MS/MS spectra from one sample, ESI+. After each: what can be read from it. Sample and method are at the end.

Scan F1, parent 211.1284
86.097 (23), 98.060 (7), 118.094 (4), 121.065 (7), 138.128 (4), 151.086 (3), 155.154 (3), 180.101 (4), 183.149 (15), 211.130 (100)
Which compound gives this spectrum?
Low-mass fragments fit 138.128 C9H16N+, 86.097 C5H12N+. Formula: undetermined. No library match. RT 3.0 min.

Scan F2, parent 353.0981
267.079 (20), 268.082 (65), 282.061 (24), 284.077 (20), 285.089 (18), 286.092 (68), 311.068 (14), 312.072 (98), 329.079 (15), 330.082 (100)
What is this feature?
Reads as iron adduct ion (FeC15H25N2O2S+). RT 3.5 min.

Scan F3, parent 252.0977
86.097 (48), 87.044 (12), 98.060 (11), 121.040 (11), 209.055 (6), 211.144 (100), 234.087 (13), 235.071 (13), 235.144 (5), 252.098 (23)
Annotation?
Ion formula probably C14H15NNaO2+. This ion alone may not settle the call. RT 3.5 min.

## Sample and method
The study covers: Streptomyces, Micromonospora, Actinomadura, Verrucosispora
Instrument: Q Exactive
Study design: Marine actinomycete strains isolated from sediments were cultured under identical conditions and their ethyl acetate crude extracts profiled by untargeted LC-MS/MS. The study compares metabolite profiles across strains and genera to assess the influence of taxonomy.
Run details: strain: PTE-004; medium: medium A1; material: bacterial culture crude extract; method: Q Exactive, C18, positive mode; extract: ethyl acetate; time: 7 days
Title: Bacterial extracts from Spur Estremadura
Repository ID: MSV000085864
